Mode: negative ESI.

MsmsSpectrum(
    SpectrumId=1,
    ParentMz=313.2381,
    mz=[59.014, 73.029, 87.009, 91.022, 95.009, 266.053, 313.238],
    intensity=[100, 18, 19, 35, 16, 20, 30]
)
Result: Ion formula probably C18H33O4-. Confidence 0.57. The spectrum may be mixed. It comes off at 316 s. CE 30.
Peaks:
59.014 = C2H3O2-
73.029 = C3H5O2-
87.009 = C3H3O3-
313.238 = C18H33O4- precursor

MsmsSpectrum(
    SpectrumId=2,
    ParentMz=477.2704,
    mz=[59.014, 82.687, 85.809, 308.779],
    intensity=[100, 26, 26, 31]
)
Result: Ion formula probably C23H41O10-. A better scan would help confirm this. Confidence 0.84. The spectrum may be mixed. It comes off at 316 s. CE 30.
Peaks:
59.014 = C2H3O2-

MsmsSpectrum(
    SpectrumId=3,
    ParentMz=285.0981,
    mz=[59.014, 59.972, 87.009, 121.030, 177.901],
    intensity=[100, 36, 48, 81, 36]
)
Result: The ion is C13H17O7-. A better scan would help confirm this. Confidence 0.91. The spectrum may be mixed. It comes off at 316 s. CE 30.
Peaks:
59.014 = C2H3O2-
87.009 = C3H3O3-
121.030 = C7H5O2-

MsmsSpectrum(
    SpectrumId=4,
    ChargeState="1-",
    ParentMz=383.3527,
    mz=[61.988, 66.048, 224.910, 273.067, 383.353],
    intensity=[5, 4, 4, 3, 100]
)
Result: Ion formula probably C24H47O3-. A better scan would help confirm this. It comes off at 317 s. CE 30.

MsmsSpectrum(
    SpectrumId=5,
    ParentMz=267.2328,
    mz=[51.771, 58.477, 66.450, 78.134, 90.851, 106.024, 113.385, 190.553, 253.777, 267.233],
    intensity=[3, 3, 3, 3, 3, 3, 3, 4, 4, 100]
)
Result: The ion is C17H31O2-. A better scan would help confirm this. It comes off at 317 s. CE 30.

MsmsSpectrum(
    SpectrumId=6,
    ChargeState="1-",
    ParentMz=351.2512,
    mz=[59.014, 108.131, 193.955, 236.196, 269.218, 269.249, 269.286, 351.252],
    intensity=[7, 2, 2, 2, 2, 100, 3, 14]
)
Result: Ion formula probably C19H36NaO4-. This ion alone may not settle the call. Confidence 0.80. It comes off at 317 s. CE 30.
Peaks:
59.014 = C2H3O2-
269.249 = C17H33O2- (C2H3NaO2 lost)
351.252 = C19H36NaO4- precursor

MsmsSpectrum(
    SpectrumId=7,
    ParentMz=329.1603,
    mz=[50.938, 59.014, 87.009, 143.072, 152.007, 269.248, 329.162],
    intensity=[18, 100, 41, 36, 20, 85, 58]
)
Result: The ion is C16H25O7-. A better scan would help confirm this. Confidence 0.95. It comes off at 317 s. CE 30.
Peaks:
59.014 = C2H3O2-
87.009 = C3H3O3-
143.072 = C7H11O3-
329.162 = C16H25O7- precursor

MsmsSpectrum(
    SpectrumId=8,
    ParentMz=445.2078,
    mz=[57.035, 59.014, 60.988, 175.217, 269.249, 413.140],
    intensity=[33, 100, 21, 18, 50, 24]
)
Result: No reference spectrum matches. No formula scored well. The spectrum may be mixed. It comes off at 317 s. CE 30.

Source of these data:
Sample origin: Caenorhabditis elegans
Instrument: Thermo Orbitrap ID-X Tribrid
Preparation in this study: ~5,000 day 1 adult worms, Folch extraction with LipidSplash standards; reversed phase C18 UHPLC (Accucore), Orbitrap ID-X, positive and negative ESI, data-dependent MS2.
Time: day 1 adult
Medium: NGM plates with OP50, 51 mM NaCl
Genotype: wild type
Method: negative mode lipidomics, C18
Material: whole worms (day 1 adults)
Dataset: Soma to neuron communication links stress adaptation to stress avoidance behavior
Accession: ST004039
